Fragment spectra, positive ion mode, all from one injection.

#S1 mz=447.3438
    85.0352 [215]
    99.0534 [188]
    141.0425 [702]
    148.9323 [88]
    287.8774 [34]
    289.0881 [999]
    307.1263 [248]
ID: Ion formula probably C28H47O4+. This scan alone may not settle the call. Some main peaks are unassigned, so the spectrum may be mixed. Elutes at 47.4 min.

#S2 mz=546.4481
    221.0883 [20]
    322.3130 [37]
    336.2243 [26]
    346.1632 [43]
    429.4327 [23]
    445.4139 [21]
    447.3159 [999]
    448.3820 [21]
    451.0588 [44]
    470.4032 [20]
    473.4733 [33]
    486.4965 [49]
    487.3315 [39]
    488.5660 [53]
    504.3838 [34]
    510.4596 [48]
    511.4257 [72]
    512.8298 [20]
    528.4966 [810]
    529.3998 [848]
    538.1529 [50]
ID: Composition C34H60NO4+; not identified further. This scan alone may not settle the call. Some main peaks are unassigned, so the spectrum may be mixed. Elutes at 47.3 min.

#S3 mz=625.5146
    201.1444 [28]
    267.1207 [32]
    313.3139 [37]
    339.2518 [340] C20H35O4+
    341.2671 [999] C20H37O4+
    342.1960 [22]
    361.3716 [23]
    569.3486 [184]
    591.4658 [26]
    607.4833 [49]
    625.5221 [98] C41H69O4+ (precursor)
ID: Ion formula probably C41H69O4+. This scan alone may not settle the call. Estimated probability 0.77. Elutes at 47.5 min.

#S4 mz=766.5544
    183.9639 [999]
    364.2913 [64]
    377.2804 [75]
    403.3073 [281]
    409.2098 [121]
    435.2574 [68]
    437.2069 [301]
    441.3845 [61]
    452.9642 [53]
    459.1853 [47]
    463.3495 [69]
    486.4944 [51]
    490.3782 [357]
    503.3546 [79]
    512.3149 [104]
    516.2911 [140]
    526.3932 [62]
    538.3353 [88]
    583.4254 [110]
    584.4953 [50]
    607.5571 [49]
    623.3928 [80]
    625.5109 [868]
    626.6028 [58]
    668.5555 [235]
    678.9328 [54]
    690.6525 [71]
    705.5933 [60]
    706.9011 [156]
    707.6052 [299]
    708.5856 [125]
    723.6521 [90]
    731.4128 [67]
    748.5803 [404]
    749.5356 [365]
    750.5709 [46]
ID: Ion formula probably C40H81NO10P+. This scan alone may not settle the call. Elutes at 47.4 min.

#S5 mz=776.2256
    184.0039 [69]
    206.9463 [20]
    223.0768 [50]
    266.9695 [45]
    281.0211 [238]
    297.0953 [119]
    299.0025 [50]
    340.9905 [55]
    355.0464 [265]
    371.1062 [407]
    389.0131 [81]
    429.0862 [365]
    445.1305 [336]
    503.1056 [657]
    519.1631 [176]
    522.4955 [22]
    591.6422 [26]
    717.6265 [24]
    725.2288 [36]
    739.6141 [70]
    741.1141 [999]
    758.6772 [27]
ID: Reads as siloxane background ion. This scan alone may not settle the call. Estimated probability 0.93. Elutes at 45.9 min.

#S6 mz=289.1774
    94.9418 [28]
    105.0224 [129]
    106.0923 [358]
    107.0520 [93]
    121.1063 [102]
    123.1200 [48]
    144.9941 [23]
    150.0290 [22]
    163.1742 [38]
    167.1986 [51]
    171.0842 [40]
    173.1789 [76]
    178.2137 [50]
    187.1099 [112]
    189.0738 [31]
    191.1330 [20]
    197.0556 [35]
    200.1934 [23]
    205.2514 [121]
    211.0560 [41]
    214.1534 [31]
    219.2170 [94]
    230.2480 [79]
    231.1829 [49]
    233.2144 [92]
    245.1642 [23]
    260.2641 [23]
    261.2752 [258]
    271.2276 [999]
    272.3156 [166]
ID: Ion formula probably C18H25O3+. This scan alone may not settle the call. Some main peaks are unassigned, so the spectrum may be mixed. Elutes at 45.7 min.

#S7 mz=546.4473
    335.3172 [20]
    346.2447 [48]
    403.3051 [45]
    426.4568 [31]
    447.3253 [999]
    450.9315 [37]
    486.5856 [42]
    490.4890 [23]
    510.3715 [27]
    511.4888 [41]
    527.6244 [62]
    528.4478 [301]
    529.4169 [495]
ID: Ion formula probably C34H60NO4+. This scan alone may not settle the call. Some main peaks are unassigned, so the spectrum may be mixed. Elutes at 46.4 min.

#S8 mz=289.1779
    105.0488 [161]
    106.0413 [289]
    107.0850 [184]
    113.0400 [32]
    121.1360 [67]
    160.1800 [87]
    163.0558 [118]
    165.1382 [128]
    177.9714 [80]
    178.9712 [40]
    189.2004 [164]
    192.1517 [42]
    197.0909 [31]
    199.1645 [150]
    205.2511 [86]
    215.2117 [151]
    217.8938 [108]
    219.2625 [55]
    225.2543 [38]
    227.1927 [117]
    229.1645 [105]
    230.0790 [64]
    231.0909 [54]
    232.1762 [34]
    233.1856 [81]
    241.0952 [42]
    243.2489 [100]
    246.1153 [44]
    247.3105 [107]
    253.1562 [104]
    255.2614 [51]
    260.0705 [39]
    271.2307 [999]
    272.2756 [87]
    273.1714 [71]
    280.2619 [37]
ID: Ion formula probably C18H25O3+. Some main peaks are unassigned, so the spectrum may be mixed. Elutes at 46.9 min.

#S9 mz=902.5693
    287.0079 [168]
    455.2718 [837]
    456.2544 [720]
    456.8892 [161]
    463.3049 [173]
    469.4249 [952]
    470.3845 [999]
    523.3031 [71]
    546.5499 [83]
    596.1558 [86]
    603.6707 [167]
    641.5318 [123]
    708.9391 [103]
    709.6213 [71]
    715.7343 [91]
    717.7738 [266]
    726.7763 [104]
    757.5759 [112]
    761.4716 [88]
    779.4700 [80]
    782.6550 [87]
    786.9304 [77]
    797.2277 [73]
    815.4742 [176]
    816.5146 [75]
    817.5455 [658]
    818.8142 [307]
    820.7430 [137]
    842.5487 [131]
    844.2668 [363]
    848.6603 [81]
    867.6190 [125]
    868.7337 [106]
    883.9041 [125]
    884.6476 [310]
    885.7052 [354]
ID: Ion formula probably C47H85NO13P+. Elutes at 47.5 min.

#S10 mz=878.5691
    287.1027 [59] C13H20O5P+
    432.3493 [25]
    469.2932 [35]
    535.3433 [21]
    554.5323 [23]
    577.6371 [33]
    579.6519 [28]
    679.5166 [28]
    745.7029 [20]
    773.0711 [25]
    791.5593 [245]
    792.6068 [139]
    793.5073 [999] C40H76NO12P+•
    794.5909 [96] C42H85NO10P+ loss of C3O3
    818.3417 [61]
    819.6849 [220]
    820.6628 [41]
    835.5175 [27]
    846.5539 [23]
    858.9033 [23]
    860.6577 [69]
    861.6923 [72]
ID: Ion formula probably C45H85NO13P+. This ion alone may not settle the call. Estimated probability 0.56. Elutes at 47.3 min.

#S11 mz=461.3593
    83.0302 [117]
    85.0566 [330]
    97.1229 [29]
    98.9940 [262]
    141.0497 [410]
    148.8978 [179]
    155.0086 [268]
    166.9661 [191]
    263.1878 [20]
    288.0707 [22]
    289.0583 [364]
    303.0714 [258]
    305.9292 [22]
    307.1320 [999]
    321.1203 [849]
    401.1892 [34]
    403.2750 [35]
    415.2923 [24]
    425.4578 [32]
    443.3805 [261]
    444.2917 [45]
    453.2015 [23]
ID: Composition C29H49O4+; not identified further. This scan alone may not settle the call. Some main peaks are unassigned, so the spectrum may be mixed. Elutes at 47.3 min.

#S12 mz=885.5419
    369.3119 [62]
    625.5543 [999] C42H73O3+
    731.6417 [30]
    800.6134 [20]
    812.0522 [22]
    867.3660 [43]
ID: C47H82O13P+; most likely C47H81O13P as [M+H]+. No structure assigned. This scan alone may not settle the call. Estimated probability 0.92. Elutes at 45.5 min.

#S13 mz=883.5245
    282.9726 [682]
    601.5657 [240]
    623.5753 [999] C43H75O2+
    624.5064 [27]
    627.4289 [31]
    641.5620 [58]
ID: C45H81NaO13P+; most likely C45H81O13P as [M+Na]+. No structure assigned. This scan alone may not settle the call. Estimated probability 0.88. Elutes at 47.4 min.

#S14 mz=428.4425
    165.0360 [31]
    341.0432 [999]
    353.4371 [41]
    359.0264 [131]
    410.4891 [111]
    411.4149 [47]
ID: Ion formula probably C27H58NO2+. This scan alone may not settle the call. Elutes at 46.6 min.

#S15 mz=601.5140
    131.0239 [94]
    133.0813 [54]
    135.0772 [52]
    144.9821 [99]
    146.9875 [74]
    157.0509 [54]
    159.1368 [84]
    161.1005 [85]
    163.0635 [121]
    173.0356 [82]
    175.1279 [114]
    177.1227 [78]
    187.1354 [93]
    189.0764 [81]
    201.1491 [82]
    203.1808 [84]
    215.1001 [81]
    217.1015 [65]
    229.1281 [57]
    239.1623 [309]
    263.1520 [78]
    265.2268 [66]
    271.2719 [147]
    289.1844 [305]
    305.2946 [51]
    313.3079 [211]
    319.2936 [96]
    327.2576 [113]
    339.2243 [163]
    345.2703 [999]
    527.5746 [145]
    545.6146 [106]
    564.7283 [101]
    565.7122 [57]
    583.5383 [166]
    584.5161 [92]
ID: Ion formula probably C39H69O4+. This scan alone may not settle the call. Elutes at 47.0 min.

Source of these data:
Sample origin: Homo sapiens
Mass spectrometer: LTQ Orbitrap Velos
Sample metadata: method: lipidomics, positive mode; material: Calu-3 2B4 cells; time: 0 hours; treatment: MERS-CoV expressing RFP infection
Data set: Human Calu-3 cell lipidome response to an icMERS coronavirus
